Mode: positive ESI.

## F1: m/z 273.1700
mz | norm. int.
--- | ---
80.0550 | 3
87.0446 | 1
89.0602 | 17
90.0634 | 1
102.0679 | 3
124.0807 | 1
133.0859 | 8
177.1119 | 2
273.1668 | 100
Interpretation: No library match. Tentative formulas, best first: C14H25O5+, score 0.48. Low-mass fragments fit 89.0602 C4H9O2+, 87.0446 C4H7O2+. RT = 145 s

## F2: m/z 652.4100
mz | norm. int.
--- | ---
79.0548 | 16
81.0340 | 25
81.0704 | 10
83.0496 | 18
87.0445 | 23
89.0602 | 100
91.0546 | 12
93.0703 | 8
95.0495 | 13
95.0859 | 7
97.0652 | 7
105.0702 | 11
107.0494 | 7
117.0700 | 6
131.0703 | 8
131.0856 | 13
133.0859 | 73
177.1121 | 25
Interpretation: [M+NH4]+ of C28H58O15; probably HO-PEG14-OH, OCCOCCOCCOCCOCCOCCOCCOCCOCCOCCOCCOCCOCCOCCO or a near isomer. Likely class: Organooxygen compounds. RT = 158 s.
Chance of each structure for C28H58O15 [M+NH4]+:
  HO-PEG14-OH, OCCOCCOCCOCCOCCOCCOCCOCCOCCOCCOCCOCCOCCOCCO: 0.37
  other: 0.63
Annotated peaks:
  131.0856 C10H11+
  131.0703 C6H11O3+
  117.0700 C9H9+
  107.0494 C7H7O+
  105.0702 C8H9+
  97.0652 C6H9O+
  95.0859 C7H11+
  95.0495 C6H7O+
  93.0703 C7H9+
  91.0546 C7H7+
  89.0602 C4H9O2+
  87.0445 C4H7O2+
  83.0496 C5H7O+
  81.0704 C6H9+
  81.0340 C5H5O+
  79.0548 C6H7+

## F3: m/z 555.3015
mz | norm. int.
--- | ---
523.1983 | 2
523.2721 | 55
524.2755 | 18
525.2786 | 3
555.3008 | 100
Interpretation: Ion C23H48NaO13+, likely [M+Na]+ of C23H48O13; structure open. Another ion of the same compound would help confirm this. RT = 141 s.
Annotated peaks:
  555.3008 C23H48NaO13+ (precursor)
  523.2721 C22H44NaO12+ (loss of CH4O)

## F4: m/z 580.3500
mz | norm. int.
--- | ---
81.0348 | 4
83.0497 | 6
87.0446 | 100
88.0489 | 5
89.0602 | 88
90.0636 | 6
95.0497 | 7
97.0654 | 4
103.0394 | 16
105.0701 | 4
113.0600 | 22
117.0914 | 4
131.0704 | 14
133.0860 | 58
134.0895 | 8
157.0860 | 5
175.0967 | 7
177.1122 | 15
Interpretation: Ion formula probably C24H54NO14+. Likely class: Organooxygen compounds. RT = 142 s.
Chance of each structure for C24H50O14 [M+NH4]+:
  OCCOCCOCCOCCOCCOCCOCCOCCOCCOCCOCCOCCOO: 0.20
  OCCOCCOCCOCCOCCOCCOOCCOCCOCCOCCOCCOCCO: 0.04
  other: 0.76
Annotated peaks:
  175.0967 C8H15O4+
  157.0860 C8H13O3+
  131.0704 C6H11O3+
  117.0914 C6H13O2+
  113.0600 C6H9O2+
  105.0701 C8H9+
  103.0394 C4H7O3+
  97.0654 C6H9O+
  95.0497 C6H7O+
  89.0602 C4H9O2+
  87.0446 C4H7O2+
  83.0497 C5H7O+
  81.0348 C5H5O+

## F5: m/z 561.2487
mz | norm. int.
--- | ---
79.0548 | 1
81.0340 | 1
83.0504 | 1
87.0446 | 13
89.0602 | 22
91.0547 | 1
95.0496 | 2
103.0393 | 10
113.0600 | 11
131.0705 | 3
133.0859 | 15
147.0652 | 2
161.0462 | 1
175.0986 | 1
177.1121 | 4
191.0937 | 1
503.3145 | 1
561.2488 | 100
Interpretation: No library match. Tentative formulas, best first: C33H37O8+, score 0.16. Low-mass fragments fit 89.0602 C4H9O2+, 87.0446 C4H7O2+, 79.0548 C6H7+. RT = 142 s

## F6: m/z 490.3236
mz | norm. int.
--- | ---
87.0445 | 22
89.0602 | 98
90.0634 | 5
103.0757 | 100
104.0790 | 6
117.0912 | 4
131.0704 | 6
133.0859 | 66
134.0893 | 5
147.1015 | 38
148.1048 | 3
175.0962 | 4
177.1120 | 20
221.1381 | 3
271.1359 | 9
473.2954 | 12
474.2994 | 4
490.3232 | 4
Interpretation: Tentatively COCCOCCOCCOCCOCCOCCOCCOCCOCCOCCO (C21H44O11, [M+NH4]+). Likely class: Organooxygen compounds. A better scan would help confirm this. RT = 148 s.
Chance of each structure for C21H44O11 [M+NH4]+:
  COCCOCCOCCOCCOCCOCCOCCOCCOCCOCCO: 0.70
  other: 0.30
Annotated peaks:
  490.3232 C21H48NO11+ (precursor)
  473.2954 C21H45O11+ (loss of NH3)
  147.1015 C7H15O3+
  131.0704 C6H11O3+
  117.0912 C6H13O2+
  103.0757 C5H11O2+
  89.0602 C4H9O2+
  87.0445 C4H7O2+

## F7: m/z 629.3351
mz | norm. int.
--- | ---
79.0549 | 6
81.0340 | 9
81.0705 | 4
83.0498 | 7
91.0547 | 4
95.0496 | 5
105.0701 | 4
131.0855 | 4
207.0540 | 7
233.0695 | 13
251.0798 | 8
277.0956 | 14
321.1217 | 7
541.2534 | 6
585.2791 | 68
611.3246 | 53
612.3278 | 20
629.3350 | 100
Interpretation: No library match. Tentative formulas, best first: C36H45N4O6+, score 0.11. Losses from the precursor: H2O to 611.3246. Low-mass fragments fit 81.0705 C6H9+, 79.0549 C6H7+. RT = 142 s

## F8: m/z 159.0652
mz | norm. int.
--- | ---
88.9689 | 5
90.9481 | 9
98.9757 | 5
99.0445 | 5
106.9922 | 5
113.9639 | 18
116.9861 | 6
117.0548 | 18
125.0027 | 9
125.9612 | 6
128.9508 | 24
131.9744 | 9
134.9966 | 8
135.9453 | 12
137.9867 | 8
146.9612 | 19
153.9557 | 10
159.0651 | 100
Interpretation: Ion C7H11O4+, likely [M+H]+ of C7H10O4; structure open. RT = 153 s

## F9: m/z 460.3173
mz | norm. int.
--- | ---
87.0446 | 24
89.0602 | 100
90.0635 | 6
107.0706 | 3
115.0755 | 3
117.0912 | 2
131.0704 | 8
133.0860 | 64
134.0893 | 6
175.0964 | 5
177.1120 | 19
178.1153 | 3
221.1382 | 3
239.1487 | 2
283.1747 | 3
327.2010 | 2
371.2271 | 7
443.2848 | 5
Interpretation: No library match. Formula: undetermined. Low-mass fragments fit 89.0602 C4H9O2+, 87.0446 C4H7O2+. RT = 153 s

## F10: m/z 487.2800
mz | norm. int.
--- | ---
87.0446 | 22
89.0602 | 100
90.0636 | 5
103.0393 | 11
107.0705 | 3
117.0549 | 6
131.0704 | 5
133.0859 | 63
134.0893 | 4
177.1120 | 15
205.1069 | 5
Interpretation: Composition C21H43O12+; not identified further. Likely class: Carboxylic acids and derivatives. A better scan would help confirm this. RT = 151 s.
Annotated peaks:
  205.1069 C9H17O5+
  131.0704 C6H11O3+
  117.0549 C5H9O3+
  103.0393 C4H7O3+
  89.0602 C4H9O2+
  87.0446 C4H7O2+

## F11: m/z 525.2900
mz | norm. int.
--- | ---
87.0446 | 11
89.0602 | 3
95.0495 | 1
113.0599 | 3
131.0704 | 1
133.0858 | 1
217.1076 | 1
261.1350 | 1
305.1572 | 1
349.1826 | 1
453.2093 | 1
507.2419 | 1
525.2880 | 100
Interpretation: [M+Na]+ of C22H46O12, probably undecaethylene glycol, OCCOCCOCCOCCOCCOCCOCCOCCOCCOCCOCCO. Likely class: Organooxygen compounds. Another ion of the same compound would help confirm this. RT = 144 s.
Annotated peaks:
  525.2880 C22H46NaO12+ (precursor)
  349.1826 C14H30NaO8+
  305.1572 C12H26NaO7+
  261.1350 C12H21O6+
  217.1076 C10H17O5+
  131.0704 C6H11O3+
  113.0599 C6H9O2+
  95.0495 C6H7O+
  89.0602 C4H9O2+ (*CCOCCO)
  87.0446 C4H7O2+

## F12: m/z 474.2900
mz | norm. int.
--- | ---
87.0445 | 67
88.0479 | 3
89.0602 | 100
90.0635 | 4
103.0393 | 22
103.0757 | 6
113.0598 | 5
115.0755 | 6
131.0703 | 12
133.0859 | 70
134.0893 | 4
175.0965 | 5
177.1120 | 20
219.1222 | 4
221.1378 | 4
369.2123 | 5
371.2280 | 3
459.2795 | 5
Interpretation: Ion C20H44NO11+, likely [M+NH4]+ of C20H40O11; structure open. Likely class: Organooxygen compounds. A better scan would help confirm this. RT = 146 s.
Chance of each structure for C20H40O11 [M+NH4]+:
  CC(=O)OCCOCCOCCOCCOCCOCCOCCOCCOCCO (in silico): 0.18
  other: 0.82
Annotated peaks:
  369.2123 C16H33O9+
  221.1378 C10H21O5+
  175.0965 C8H15O4+
  131.0703 C6H11O3+
  115.0755 C6H11O2+
  113.0598 C6H9O2+
  103.0757 C5H11O2+
  103.0393 C4H7O3+
  89.0602 C4H9O2+
  87.0445 C4H7O2+

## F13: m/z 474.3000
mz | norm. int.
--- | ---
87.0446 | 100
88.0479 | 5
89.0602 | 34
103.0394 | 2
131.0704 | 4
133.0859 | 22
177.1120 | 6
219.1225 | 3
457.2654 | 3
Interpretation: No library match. Formula: undetermined. Low-mass fragments fit 89.0602 C4H9O2+, 87.0446 C4H7O2+. RT = 150 s

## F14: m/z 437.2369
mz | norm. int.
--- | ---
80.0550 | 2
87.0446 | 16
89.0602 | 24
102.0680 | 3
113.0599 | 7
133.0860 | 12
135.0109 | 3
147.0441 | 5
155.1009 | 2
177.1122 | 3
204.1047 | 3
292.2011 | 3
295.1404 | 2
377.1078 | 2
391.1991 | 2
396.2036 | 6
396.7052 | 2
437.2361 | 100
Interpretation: Tentatively Nonaethylene glycol, OCCOCCOCCOCCOCCOCCOCCOCCOCCO or a related isomer (C18H38O10, [M+Na]+). RT = 149 s.
Chance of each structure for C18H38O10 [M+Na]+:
  Nonaethylene glycol, OCCOCCOCCOCCOCCOCCOCCOCCOCCO: 0.38
  other: 0.62
Annotated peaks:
  437.2361 C18H38NaO10+ (precursor)
  295.1404 C12H23O8+
  147.0441 C9H7O2+
  113.0599 C6H9O2+
  89.0602 C4H9O2+
  87.0446 C4H7O2+

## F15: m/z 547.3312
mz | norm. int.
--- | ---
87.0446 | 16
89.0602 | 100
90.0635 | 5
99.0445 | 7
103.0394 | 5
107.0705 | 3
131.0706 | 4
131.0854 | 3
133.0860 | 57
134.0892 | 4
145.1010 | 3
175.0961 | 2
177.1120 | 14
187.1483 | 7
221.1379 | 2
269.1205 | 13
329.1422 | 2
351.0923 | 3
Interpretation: [M+H]+ of C24H50O13, probably dodecaethylene glycol, OCCOCCOCCOCCOCCOCCOCCOCCOCCOCCOCCOCCO. Likely class: Organooxygen compounds. RT = 149 s.
Chance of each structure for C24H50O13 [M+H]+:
  dodecaethylene glycol, OCCOCCOCCOCCOCCOCCOCCOCCOCCOCCOCCOCCO: 0.81
  other: 0.19
Annotated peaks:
  269.1205 C17H17O3+
  187.1483 C14H19+
  131.0706 C6H11O3+
  103.0394 C4H7O3+
  99.0445 C5H7O2+
  89.0602 C4H9O2+ (*CCOCCO)
  87.0446 C4H7O2+

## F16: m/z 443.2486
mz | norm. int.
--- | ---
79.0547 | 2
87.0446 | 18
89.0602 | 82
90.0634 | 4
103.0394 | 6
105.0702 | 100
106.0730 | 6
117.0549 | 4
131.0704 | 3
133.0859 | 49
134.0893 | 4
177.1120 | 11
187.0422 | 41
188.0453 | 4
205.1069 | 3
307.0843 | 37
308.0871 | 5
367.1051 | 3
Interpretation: Ion formula probably C19H39O11+. RT = 145 s.
Chance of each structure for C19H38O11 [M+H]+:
  O=C(O)CCOCCOCCOCCOCCOCCOCCOCCOCCO: 0.22
  COC(=O)COCCOCCOCCOCCOCCOCCOCCOCCO: 0.09
  other: 0.69
Annotated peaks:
  117.0549 C5H9O3+
  105.0702 C8H9+
  103.0394 C4H7O3+
  89.0602 C4H9O2+
  87.0446 C4H7O2+

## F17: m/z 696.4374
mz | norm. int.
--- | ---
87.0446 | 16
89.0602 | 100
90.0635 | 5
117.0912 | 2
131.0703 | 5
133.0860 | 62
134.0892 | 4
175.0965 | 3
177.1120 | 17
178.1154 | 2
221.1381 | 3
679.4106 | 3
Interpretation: [M+NH4]+ of C30H62O16, probably HO-PEG15-OH, OCCOCCOCCOCCOCCOCCOCCOCCOCCOCCOCCOCCOCCOCCOCCO. Likely class: Organooxygen compounds. RT = 155 s.
Chance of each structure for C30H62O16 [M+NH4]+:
  HO-PEG15-OH, OCCOCCOCCOCCOCCOCCOCCOCCOCCOCCOCCOCCOCCOCCOCCO: 0.89
  other: 0.11
Annotated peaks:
  131.0703 C6H11O3+
  89.0602 C4H9O2+ (*CCOCCO)
  87.0446 C4H7O2+

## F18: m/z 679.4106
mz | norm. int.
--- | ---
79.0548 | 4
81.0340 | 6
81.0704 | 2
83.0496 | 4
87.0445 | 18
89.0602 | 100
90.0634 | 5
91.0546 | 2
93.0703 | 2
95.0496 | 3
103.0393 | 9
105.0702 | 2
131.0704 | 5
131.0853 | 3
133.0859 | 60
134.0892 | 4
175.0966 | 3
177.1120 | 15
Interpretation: [M+H]+ of C30H62O16, probably HO-PEG15-OH, OCCOCCOCCOCCOCCOCCOCCOCCOCCOCCOCCOCCOCCOCCOCCO. Likely class: Organooxygen compounds. RT = 156 s.
Chance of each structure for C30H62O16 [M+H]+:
  HO-PEG15-OH, OCCOCCOCCOCCOCCOCCOCCOCCOCCOCCOCCOCCOCCOCCOCCO: 0.85
  other: 0.15
Annotated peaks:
  131.0704 C6H11O3+
  103.0393 C4H7O3+
  89.0602 C4H9O2+ (*CCOCCO)
  87.0445 C4H7O2+
  81.0340 C5H5O+

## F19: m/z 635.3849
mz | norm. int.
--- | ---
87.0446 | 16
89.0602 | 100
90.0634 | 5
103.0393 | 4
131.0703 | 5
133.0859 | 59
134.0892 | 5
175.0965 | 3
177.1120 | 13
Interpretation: [M+H]+ of C28H58O15, probably HO-PEG14-OH, OCCOCCOCCOCCOCCOCCOCCOCCOCCOCCOCCOCCOCCOCCO. Likely class: Organooxygen compounds. RT = 152 s.
Chance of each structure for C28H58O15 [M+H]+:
  HO-PEG14-OH, OCCOCCOCCOCCOCCOCCOCCOCCOCCOCCOCCOCCOCCOCCO: 0.83
  other: 0.17
Annotated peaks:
  131.0703 C6H11O3+
  89.0602 C4H9O2+ (*CCOCCO)
  87.0446 C4H7O2+

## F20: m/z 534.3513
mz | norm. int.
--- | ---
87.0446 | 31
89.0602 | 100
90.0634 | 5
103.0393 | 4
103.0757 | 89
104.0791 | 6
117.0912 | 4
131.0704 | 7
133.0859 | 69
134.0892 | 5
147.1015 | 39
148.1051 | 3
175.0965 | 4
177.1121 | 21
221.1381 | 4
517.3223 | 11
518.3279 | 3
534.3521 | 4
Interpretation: [M+NH4]+ of C23H48O12, probably COCCOCCOCCOCCOCCOCCOCCOCCOCCOCCOCCO. Likely class: Organooxygen compounds. RT = 154 s.
Chance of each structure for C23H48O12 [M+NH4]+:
  COCCOCCOCCOCCOCCOCCOCCOCCOCCOCCOCCO: 0.77
  other: 0.23
Annotated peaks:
  534.3521 C23H52NO12+ (precursor)
  517.3223 C23H49O12+ (loss of NH3)
  221.1381 C10H21O5+
  175.0965 C8H15O4+
  147.1015 C7H15O3+ (*CCOCCOCCOC)
  131.0704 C6H11O3+
  117.0912 C6H13O2+
  103.0757 C5H11O2+ (*CCOCCOC)
  103.0393 C4H7O3+
  89.0602 C4H9O2+
  87.0446 C4H7O2+

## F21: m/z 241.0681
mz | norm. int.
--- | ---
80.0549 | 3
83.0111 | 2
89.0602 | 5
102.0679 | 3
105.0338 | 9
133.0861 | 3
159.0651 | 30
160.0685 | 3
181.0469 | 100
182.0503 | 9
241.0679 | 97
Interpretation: [M+Na]+ of C9H14O6, probably triacetin, CC(=O)OCC(COC(C)=O)OC(C)=O. Likely class: Glycerolipids. RT = 150 s.
Chance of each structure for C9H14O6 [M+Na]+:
  triacetin, CC(=O)OCC(COC(C)=O)OC(C)=O: 0.88
  other: 0.12
Annotated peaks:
  241.0679 C9H14NaO6+ (precursor)
  181.0469 C7H10NaO4+ (loss of C2H4O2)
  159.0651 C7H11O4+ (loss of C2H3NaO2)
  105.0338 C7H5O+
  89.0602 C4H9O2+

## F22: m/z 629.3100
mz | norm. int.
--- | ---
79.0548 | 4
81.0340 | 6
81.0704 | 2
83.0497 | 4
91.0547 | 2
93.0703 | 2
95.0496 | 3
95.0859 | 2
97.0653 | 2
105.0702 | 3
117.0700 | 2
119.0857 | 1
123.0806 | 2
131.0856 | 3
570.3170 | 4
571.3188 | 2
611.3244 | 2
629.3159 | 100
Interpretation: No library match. Formula: undetermined. Low-mass fragments fit 81.0704 C6H9+, 79.0548 C6H7+. RT = 148 s

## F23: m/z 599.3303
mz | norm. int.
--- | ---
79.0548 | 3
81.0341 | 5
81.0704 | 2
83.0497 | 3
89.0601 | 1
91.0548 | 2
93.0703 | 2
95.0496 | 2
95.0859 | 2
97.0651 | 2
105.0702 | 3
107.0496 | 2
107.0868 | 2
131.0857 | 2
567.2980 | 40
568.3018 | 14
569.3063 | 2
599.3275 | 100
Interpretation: Ion formula probably C25H52NaO14+. Another ion of the same compound would help confirm this. RT = 147 s.
Annotated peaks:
  599.3275 C25H52NaO14+ (precursor)
  567.2980 C24H48NaO13+ (loss of CH4O)
  131.0857 C10H11+
  107.0496 C7H7O+
  105.0702 C8H9+
  95.0859 C7H11+
  95.0496 C6H7O+
  93.0703 C7H9+
  91.0548 C7H7+
  83.0497 C5H7O+
  81.0704 C6H9+
  81.0341 C5H5O+
  79.0548 C6H7+

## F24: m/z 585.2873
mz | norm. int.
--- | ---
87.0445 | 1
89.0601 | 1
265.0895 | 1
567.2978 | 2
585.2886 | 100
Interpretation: Composition C24H50KO13+; not identified further. Likely class: Organooxygen compounds. Another ion of the same compound would help confirm this. RT = 143 s.
Annotated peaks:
  585.2886 C24H50KO13+ (precursor)
  265.0895 C10H17O8+
  89.0601 C4H9O2+
  87.0445 C4H7O2+

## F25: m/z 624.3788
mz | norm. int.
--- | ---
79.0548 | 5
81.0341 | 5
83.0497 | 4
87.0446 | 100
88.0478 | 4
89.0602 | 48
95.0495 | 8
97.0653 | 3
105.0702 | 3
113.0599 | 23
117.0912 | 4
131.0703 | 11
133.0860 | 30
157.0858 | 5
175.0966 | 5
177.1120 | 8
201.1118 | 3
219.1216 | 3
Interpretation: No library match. Formula: undetermined. Low-mass fragments fit 89.0602 C4H9O2+, 87.0446 C4H7O2+. RT = 142 s

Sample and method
Organism: Homo sapiens
MS platform: Q Exactive
Preparation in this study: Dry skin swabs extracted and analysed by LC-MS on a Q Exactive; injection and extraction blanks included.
This injection: time: 6 days since placement; clinical group: post rupture; material: skin swab, left hip (dry swab)
Project: Swabs from Forensics Body Decomposition Project
Tags: Corpse, Swab, Decomposition
